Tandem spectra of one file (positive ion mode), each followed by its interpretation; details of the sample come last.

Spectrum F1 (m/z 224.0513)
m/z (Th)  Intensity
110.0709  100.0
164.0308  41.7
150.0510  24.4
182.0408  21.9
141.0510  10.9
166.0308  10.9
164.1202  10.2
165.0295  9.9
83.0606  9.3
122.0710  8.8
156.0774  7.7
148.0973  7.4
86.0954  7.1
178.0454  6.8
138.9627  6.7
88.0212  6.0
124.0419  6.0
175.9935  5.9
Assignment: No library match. No formula scored well. Mass differences fit C2H2O to 182.0408, C2H4O2 to 164.0308, C2H2O3 to 150.0510. RT 0.2 min.

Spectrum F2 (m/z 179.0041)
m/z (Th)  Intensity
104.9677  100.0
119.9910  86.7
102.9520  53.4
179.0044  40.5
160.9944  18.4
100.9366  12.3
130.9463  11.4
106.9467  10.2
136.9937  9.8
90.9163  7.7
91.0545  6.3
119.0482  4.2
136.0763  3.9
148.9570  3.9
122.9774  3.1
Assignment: Reads as inorganic or metal-containing ion. RT 0.3 min.

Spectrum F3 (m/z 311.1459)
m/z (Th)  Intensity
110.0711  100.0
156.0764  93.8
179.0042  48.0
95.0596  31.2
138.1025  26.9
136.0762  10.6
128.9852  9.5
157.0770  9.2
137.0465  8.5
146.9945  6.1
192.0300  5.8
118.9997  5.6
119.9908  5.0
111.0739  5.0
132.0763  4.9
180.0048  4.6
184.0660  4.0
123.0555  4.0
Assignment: [2M+H]+ of C6H9N3O2, probably histidine, NC(Cc1c[nH]cn1)C(=O)O. Another ion of the same compound would help confirm this. RT 0.3 min.
Assigned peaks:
  156.0764 = C6H10N3O2+
  138.1025 = C7H12N3+
  136.0762 = C8H10NO+
  132.0763 = C4H10N3O2+
  110.0711 = C5H8N3+ histidine immonium
  95.0596 = C5H7N2+

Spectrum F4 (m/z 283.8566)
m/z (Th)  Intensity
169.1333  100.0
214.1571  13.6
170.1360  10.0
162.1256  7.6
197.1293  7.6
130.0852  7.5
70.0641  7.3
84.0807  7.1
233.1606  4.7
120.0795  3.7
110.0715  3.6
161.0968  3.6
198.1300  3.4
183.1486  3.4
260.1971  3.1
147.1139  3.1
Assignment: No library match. No formula scored well. RT 1.0 min.

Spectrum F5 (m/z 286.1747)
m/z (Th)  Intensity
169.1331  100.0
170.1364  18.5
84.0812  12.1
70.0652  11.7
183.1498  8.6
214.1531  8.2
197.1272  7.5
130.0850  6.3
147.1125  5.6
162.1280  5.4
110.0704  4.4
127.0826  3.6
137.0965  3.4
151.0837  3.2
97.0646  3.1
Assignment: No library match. No formula scored well. By mass alone: 169.1331 C9H17N2O+, 147.1125 C6H15N2O2+, 70.0652 C4H8N+. RT 1.2 min.

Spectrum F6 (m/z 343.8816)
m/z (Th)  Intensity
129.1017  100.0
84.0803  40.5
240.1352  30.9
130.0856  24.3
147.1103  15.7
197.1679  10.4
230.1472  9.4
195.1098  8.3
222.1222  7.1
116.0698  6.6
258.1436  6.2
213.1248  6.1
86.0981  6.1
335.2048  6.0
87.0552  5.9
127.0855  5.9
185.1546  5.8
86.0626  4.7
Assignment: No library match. No formula scored well. By mass alone: 130.0856 C6H12NO2+, 129.1017 C6H13N2O+, 116.0698 C5H10NO2+, 87.0552 C3H7N2O+, 84.0803 C5H10N+. RT 2.9 min.

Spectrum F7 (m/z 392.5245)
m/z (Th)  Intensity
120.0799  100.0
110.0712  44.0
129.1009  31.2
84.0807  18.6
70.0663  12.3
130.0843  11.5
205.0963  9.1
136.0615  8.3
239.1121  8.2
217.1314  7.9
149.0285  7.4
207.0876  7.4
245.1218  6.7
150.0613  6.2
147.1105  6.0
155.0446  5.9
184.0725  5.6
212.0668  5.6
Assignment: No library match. No formula scored well. By mass alone: 155.0446 C6H7N2O3+, 136.0615 C5H6N5+, 120.0799 C8H10N+, 110.0712 C5H8N3+, 84.0807 C5H10N+. RT 3.0 min.

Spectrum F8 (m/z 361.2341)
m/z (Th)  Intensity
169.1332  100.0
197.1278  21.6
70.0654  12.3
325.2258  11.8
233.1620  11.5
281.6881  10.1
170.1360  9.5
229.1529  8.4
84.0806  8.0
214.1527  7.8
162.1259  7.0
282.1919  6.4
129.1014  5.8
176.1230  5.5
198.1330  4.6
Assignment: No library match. Formula candidates: C18H29N6O2+ 0.10. By mass alone: 169.1332 C9H17N2O+, 84.0806 C5H10N+, 70.0654 C4H8N+. RT 3.0 min.

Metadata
Organism listed for the study: Homo sapiens
Instrument: maXis
Sample metadata: method: C18 RP-UHPLC, positive polarity, Bruker maXis Impact; material: anchovies; extract: ethanol
Dataset: CIAO C18-LC-MS/MS Positive Polarity
Keywords: fecal, plasma, food
Accession: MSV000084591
